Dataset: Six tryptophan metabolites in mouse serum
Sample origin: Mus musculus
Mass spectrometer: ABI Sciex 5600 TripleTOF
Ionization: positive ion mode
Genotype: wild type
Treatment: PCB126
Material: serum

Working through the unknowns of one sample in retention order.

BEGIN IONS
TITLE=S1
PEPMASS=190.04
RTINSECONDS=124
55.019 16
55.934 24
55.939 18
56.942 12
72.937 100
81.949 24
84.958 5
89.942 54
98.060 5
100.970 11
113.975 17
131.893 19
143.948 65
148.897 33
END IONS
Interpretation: Likely inorganic or metal-containing ion. Confidence 0.80.

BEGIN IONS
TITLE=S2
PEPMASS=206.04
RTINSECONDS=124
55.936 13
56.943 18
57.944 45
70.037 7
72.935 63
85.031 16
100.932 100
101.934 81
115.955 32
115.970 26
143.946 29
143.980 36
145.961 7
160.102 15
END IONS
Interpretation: Likely inorganic or metal-containing ion. Confidence 0.80.

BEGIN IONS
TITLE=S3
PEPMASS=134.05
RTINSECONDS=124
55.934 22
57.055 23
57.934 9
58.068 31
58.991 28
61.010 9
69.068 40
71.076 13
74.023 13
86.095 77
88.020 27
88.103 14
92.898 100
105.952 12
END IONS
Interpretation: Likely inorganic or metal-containing ion. This scan alone may not settle the call. Confidence 0.78.

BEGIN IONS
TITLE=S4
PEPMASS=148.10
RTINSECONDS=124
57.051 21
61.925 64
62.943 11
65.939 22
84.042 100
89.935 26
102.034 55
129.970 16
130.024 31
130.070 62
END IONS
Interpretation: Likely inorganic or metal-containing ion. This scan alone may not settle the call. Confidence 0.78.

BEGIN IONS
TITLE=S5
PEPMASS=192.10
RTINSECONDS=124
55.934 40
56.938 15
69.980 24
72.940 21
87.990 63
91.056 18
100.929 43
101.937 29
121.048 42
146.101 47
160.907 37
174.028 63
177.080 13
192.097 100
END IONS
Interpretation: Likely inorganic or metal-containing ion. This scan alone may not settle the call. Confidence 0.78.

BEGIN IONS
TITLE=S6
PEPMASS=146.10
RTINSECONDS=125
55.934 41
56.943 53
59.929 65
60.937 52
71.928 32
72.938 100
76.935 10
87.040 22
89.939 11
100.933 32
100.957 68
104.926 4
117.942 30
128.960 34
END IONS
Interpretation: Likely inorganic or metal-containing ion. Confidence 0.80.

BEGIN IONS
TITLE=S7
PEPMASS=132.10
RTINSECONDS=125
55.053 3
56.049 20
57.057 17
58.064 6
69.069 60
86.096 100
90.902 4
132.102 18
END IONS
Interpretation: Formula: undetermined. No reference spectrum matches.

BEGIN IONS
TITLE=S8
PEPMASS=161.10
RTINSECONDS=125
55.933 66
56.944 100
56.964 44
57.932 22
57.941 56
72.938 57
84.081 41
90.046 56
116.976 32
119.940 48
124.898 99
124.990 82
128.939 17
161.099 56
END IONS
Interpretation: Likely inorganic or metal-containing ion. This scan alone may not settle the call. Confidence 0.78.

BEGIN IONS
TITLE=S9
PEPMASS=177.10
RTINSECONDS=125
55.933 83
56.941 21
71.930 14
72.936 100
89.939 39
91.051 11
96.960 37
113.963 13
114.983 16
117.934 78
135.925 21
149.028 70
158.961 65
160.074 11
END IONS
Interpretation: Likely inorganic or metal-containing ion. Confidence 0.80.

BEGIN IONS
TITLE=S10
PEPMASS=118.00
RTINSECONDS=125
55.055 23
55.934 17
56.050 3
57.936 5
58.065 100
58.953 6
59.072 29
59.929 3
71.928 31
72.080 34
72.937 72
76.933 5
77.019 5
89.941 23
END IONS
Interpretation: Likely inorganic or metal-containing ion. Confidence 0.80.

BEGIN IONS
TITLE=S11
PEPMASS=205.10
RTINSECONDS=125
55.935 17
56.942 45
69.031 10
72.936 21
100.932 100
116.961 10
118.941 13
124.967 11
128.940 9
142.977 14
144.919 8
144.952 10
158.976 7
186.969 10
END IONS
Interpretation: Likely inorganic or metal-containing ion. Confidence 0.80.

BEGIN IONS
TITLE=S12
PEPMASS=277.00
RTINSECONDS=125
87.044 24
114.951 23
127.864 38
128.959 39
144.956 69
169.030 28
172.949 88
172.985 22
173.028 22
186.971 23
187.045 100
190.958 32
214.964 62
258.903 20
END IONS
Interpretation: Likely inorganic or metal-containing ion. This scan alone may not settle the call. Confidence 0.78. The spectrum may be mixed.

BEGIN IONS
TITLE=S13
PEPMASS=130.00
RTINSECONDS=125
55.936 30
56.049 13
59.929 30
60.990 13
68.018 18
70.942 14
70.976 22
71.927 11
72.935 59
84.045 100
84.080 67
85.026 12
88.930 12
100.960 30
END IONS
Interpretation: Likely inorganic or metal-containing ion. This scan alone may not settle the call. Confidence 0.78.

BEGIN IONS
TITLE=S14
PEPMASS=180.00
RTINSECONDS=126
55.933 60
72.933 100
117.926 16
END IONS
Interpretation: Likely inorganic or metal-containing ion. This scan alone may not settle the call. Confidence 0.78.

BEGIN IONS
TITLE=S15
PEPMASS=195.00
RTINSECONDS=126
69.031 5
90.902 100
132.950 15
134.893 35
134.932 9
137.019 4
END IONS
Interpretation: Likely inorganic or metal-containing ion. Confidence 0.80.
